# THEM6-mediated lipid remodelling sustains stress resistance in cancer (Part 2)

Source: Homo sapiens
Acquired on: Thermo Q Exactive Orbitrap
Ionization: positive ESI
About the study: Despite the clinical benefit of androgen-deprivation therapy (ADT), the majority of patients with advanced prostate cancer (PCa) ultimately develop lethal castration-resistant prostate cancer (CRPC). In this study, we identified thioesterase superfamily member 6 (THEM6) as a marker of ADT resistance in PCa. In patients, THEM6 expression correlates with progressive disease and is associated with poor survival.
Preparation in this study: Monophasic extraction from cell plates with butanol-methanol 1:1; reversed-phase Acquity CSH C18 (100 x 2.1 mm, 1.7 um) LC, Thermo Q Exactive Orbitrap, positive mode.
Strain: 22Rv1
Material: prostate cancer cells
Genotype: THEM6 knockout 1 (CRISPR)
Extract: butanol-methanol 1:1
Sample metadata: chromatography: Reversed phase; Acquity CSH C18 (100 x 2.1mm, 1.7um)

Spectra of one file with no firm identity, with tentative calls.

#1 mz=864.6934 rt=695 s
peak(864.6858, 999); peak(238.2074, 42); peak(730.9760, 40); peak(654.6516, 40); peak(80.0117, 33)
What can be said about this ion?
The ion is C49H95NNaO9+. This ion alone may not settle the call.

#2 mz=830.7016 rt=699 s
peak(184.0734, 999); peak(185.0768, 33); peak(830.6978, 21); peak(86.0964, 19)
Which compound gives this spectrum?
C48H97NO7P+; most likely C48H96NO7P as [M+H]+. No structure assigned. Class: Glycerophospholipids. Estimated probability 0.88.
Annotated peaks: 184.0734 C5H15NO4P+ | 830.6978 precursor

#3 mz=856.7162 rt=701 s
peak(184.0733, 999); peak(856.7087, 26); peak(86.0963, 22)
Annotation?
C50H99NO7P+; most likely C50H98NO7P as [M+H]+. No structure assigned. Class: Glycerophospholipids. Estimated probability 0.85.
Annotated peaks: 184.0733 C5H15NO4P+ | 856.7087 precursor

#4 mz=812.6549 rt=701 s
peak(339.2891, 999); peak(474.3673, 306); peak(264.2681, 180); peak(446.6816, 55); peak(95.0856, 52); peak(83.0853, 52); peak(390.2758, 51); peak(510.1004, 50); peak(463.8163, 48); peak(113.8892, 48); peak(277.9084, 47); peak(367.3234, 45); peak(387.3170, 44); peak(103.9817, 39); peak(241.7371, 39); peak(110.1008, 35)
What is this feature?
By mass alone: 95.0856 C7H11+, 83.0853 C6H11+.

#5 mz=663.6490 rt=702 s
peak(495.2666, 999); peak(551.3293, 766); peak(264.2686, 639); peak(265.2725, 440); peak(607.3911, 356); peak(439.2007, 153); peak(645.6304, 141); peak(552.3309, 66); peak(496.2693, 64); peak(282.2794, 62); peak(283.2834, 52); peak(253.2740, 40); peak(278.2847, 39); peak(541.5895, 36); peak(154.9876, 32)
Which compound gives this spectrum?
The ion is C43H84NO3+. The selected precursor is its M+1 isotope peak.

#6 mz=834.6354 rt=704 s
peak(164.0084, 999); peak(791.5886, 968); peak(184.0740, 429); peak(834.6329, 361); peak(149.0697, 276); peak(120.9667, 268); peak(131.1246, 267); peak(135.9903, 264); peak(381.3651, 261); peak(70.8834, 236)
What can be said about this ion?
Tentatively the lipid PE O-42:3 (C47H90NO7P, [M+Na]+).

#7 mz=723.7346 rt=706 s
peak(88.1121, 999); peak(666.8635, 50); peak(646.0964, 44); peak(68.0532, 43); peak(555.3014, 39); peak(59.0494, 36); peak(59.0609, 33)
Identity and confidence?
By mass alone: 88.1121 C5H14N+. Ranked ion formulas (unconfirmed): C46H95N2O3+ (62% of fragment height). If right, neutral C46H94N2O3, [M+H]+.

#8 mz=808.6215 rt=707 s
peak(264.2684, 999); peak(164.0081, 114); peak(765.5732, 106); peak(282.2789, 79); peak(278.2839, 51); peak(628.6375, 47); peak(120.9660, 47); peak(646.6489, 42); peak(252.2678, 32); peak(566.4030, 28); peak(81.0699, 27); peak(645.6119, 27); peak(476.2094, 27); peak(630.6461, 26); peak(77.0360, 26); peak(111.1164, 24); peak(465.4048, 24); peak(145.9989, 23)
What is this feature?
Probably PE O-40:2, C45H88NO7P, as [M+Na]+. This ion alone may not settle the call. Estimated probability 0.78.
Annotated peaks: 164.0081 C2H8NNaO4P+ | 264.2684 C18H34N+ | 278.2839 C19H36N+ | 282.2789 C18H36NO+

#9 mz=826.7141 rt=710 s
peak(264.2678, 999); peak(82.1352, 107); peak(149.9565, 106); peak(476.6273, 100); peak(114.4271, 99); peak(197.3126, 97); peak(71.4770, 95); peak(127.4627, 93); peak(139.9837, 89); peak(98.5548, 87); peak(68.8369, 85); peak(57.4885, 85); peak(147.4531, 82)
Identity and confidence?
Probably HexCer 43:1;O2, C49H95NO8, as [M+H]+. Estimated probability 0.81.
Annotated peaks: 264.2678 C18H34N+

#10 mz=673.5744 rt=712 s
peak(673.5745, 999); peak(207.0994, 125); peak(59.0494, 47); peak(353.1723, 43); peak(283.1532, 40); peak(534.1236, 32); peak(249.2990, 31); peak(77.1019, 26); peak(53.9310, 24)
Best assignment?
The ion is C41H78NaO5+. This ion alone may not settle the call.

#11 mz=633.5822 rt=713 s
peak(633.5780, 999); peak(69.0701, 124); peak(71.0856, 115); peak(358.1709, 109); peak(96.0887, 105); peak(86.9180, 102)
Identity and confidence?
Tentative composition C41H77O4+.

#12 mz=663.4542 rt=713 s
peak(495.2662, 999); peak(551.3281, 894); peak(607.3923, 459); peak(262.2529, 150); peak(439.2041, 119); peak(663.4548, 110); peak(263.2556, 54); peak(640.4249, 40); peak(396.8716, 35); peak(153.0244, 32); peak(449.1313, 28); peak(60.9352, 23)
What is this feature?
[M+H]+ of C42H63O4P, probably Tris(2,4-di-tert-butylphenyl)phosphate, CC(C)(C)c1ccc(OP(=O)(Oc2ccc(C(C)(C)C)cc2C(C)(C)C)Oc2ccc(C(C)(C)C)cc2C(C)(C)C)c(C(C)(C)C)c1. Class: Organic phosphoric acids and derivatives. Estimated probability 0.79.
Annotated peaks: 439.2041 C26H32O4P+ | 495.2662 C30H40O4P+ | 551.3281 C34H48O4P+ | 607.3923 C38H56O4P+ | 663.4548 precursor
Structure candidates for C42H63O4P [M+H]+, most likely first: 79% Tris(2,4-di-tert-butylphenyl)phosphate, CC(C)(C)c1ccc(OP(=O)(Oc2ccc(C(C)(C)C)cc2C(C)(C)C)Oc2ccc(C(C)(C)C)cc2C(C)(C)C)c(C(C)(C)C)c1 | 4% tris(3,5-ditert-butylphenyl) phosphate, CC(C)(C)c1cc(OP(=O)(Oc2cc(C(C)(C)C)cc(C(C)(C)C)c2)Oc2cc(C(C)(C)C)cc(C(C)(C)C)c2)cc(C(C)(C)C)c1 | 17% not listed

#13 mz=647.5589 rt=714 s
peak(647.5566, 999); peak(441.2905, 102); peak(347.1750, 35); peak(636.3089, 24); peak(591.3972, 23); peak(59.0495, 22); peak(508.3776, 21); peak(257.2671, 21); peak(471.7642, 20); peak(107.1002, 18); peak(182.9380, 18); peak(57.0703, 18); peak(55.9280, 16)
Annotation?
The ion is C39H76NaO5+. This ion alone may not settle the call.

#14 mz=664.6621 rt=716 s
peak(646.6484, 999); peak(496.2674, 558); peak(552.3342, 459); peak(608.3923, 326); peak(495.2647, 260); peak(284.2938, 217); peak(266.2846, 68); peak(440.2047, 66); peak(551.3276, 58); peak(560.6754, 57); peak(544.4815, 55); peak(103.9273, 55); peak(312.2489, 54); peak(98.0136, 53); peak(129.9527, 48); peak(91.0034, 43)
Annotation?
C43H86NO3+; most likely C43H85NO3 as [M+H]+. No structure assigned. Much of the strong signal is not assigned to this ion.

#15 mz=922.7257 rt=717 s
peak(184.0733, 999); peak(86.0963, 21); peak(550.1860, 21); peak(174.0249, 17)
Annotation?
C54H101NO8P+; most likely C54H100NO8P as [M+H]+. No structure assigned. Class: Glycerophospholipids. Estimated probability 0.88.
Annotated peaks: 184.0733 C5H15NO4P+

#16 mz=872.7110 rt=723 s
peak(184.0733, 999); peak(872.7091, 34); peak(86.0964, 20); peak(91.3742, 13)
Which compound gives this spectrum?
C50H99NO8P+; most likely C50H98NO8P as [M+H]+. No structure assigned. Class: Glycerophospholipids. Estimated probability 1.00.
Annotated peaks: 184.0733 C5H15NO4P+ | 872.7091 precursor

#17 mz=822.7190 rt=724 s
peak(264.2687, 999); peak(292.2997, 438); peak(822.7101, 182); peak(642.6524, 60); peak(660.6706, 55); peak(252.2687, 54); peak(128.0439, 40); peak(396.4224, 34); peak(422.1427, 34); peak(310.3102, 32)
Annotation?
Tentatively the lipid HexCer 44:1;O2 (C50H97NO8, [M+H-H2O]+). Estimated probability 0.50.
Annotated peaks: 252.2687 C17H34N+ | 264.2687 C18H34N+ | 292.2997 C20H38N+ | 642.6524 C44H84NO+ | 822.7101 precursor

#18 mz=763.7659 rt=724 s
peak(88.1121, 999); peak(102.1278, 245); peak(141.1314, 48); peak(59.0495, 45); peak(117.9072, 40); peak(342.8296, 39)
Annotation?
By mass alone: 102.1278 C6H16N+, 88.1121 C5H14N+.

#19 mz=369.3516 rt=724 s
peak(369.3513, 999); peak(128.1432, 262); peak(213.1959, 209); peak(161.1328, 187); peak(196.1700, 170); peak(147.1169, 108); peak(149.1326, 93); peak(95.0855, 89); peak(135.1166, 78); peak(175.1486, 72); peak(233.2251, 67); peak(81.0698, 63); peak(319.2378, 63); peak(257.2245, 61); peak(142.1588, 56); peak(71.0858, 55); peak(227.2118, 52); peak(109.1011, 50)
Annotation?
Tentative composition C27H45+. The call may need more than this one scan.

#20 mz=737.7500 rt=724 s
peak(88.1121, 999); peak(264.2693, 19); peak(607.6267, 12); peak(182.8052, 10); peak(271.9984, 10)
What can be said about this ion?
By mass alone: 88.1121 C5H14N+. Ranked ion formulas (unconfirmed): C47H97N2O3+ (86% of fragment height). If right, neutral C47H96N2O3, [M+H]+.

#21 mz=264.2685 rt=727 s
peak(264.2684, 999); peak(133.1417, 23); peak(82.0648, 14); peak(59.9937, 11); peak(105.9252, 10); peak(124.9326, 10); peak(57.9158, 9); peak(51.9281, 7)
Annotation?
Tentative composition C18H34N+. May be an in-source fragment.

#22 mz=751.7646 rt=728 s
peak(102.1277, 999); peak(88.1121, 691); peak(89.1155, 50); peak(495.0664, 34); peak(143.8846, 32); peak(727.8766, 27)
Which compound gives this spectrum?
By mass alone: 102.1277 C6H16N+, 88.1121 C5H14N+. Ranked ion formulas (unconfirmed): C48H99N2O3+ (71% of fragment height).

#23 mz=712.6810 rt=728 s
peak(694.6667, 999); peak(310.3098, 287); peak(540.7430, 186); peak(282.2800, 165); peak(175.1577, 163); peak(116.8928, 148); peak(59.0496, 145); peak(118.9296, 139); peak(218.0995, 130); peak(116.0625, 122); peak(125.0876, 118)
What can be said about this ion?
Tentative composition C44H90NO5+.

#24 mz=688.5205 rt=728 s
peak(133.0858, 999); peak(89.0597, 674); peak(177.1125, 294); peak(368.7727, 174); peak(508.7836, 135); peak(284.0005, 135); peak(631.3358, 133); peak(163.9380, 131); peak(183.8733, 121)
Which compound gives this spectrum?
Tentatively CCCCCCCCCCCCOCCOCCOCCOCCOCCOCCOCCOCCOCCOCCOCCO or a related isomer (C34H70O12, [M+NH4]+). Class: Organooxygen compounds. Estimated probability 0.66.
Annotated peaks: 89.0597 C4H9O2+ | 133.0858 C6H13O3+ | 177.1125 C8H17O4+
Structure candidates for C34H70O12 [M+NH4]+, most likely first: 66% CCCCCCCCCCCCOCCOCCOCCOCCOCCOCCOCCOCCOCCOCCOCCO | 34% not listed

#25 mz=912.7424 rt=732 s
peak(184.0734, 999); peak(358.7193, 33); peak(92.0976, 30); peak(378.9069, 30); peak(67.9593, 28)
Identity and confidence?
Tentative composition C53H103NO8P+. Class: Glycerophospholipids. Estimated probability 0.88.
Annotated peaks: 184.0734 C5H15NO4P+
